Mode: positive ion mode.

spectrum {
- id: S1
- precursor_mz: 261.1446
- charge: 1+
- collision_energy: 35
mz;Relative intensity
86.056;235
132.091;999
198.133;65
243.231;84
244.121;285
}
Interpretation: The ion is C11H21N2O5+. A better scan would help confirm this. Some main peaks are unassigned, so the spectrum may be mixed. Elutes at 17.6 min.

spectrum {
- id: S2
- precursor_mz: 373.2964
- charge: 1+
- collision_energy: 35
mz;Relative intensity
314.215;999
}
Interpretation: Ion formula probably C22H37N4O+. A better scan would help confirm this. Some main peaks are unassigned, so the spectrum may be mixed. Elutes at 17.6 min.

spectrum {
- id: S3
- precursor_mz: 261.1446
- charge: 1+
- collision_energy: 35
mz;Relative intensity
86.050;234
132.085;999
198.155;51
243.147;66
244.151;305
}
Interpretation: The ion is C11H21N2O5+. A better scan would help confirm this. Elutes at 17.6 min.

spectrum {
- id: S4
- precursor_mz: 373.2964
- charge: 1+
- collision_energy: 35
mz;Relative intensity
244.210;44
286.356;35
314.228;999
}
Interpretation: Ion formula probably C22H37N4O+. A better scan would help confirm this. Some main peaks are unassigned, so the spectrum may be mixed. Elutes at 17.6 min.

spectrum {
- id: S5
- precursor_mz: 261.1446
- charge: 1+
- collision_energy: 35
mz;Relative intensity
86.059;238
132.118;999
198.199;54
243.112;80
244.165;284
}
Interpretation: The ion is C11H21N2O5+. A better scan would help confirm this. Some main peaks are unassigned, so the spectrum may be mixed. Elutes at 17.6 min.

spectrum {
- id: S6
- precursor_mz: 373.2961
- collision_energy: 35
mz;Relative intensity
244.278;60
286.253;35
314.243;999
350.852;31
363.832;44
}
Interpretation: Ion formula probably C22H37N4O+. A better scan would help confirm this. Some main peaks are unassigned, so the spectrum may be mixed. Elutes at 17.6 min.

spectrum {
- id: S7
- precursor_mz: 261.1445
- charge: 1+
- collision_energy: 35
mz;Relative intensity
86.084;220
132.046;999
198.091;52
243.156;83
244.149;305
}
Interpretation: The ion is C11H21N2O5+. A better scan would help confirm this. Some main peaks are unassigned, so the spectrum may be mixed. Elutes at 17.6 min.

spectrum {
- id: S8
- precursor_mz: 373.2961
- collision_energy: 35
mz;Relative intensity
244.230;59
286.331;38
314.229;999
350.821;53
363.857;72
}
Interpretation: Ion formula probably C22H37N4O+. A better scan would help confirm this. Some main peaks are unassigned, so the spectrum may be mixed. Elutes at 17.7 min.

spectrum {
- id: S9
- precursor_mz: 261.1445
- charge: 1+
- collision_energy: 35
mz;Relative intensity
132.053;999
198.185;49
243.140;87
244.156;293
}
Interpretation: Ion C11H21N2O5+, likely [M+H]+ of C11H20N2O5; structure open. Class: Carboxylic acids and derivatives. A better scan would help confirm this. (p = 0.89). Elutes at 17.7 min.
Candidates for C11H20N2O5 [M+H]+, with the chance of each: gamma-Glutamylleucine, CC(C)CC(NC(=O)CCC(N)C(=O)O)C(=O)O 0.10; something else 0.90

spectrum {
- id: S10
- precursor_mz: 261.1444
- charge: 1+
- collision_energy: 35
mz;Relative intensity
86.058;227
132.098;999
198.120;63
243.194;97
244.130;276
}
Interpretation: The ion is C11H21N2O5+. A better scan would help confirm this. Elutes at 17.7 min.

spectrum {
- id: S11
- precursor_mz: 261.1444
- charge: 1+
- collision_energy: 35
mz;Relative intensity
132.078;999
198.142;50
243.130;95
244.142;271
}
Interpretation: Ion C11H21N2O5+, likely [M+H]+ of C11H20N2O5; structure open. Class: Carboxylic acids and derivatives. A better scan would help confirm this. (p = 0.89). Elutes at 17.7 min.
Candidates for C11H20N2O5 [M+H]+, with the chance of each: gamma-Glutamylleucine, CC(C)CC(NC(=O)CCC(N)C(=O)O)C(=O)O 0.10; something else 0.90

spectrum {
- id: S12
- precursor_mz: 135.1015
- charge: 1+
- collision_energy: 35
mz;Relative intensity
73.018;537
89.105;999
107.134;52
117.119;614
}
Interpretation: Ion formula probably C6H15O3+. Some main peaks are unassigned, so the spectrum may be mixed. Elutes at 17.8 min.

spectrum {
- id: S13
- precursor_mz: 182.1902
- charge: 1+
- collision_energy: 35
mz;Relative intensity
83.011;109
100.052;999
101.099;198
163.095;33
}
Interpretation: Ion formula probably C12H24N+. Some main peaks are unassigned, so the spectrum may be mixed. Elutes at 23.7 min.

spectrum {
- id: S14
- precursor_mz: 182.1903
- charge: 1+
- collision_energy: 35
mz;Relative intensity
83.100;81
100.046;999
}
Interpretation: Ion formula probably C12H24N+. A better scan would help confirm this. Some main peaks are unassigned, so the spectrum may be mixed. Elutes at 23.8 min.

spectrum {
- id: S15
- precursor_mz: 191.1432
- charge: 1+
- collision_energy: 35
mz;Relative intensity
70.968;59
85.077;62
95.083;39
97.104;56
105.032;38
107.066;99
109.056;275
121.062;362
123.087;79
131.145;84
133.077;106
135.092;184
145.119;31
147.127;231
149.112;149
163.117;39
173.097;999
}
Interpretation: Ion formula probably C13H19O+. The call may need more than this one scan. Some main peaks are unassigned, so the spectrum may be mixed. Elutes at 25.6 min.

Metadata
Listed for the study as a whole: Physcomitrium patens, blank sample
Instrument: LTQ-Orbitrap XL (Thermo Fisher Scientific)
Sample metadata: tissue: gametophore; organism: Physcomitrium patens; treatment: 18O treatment; strain: Gransden
Project: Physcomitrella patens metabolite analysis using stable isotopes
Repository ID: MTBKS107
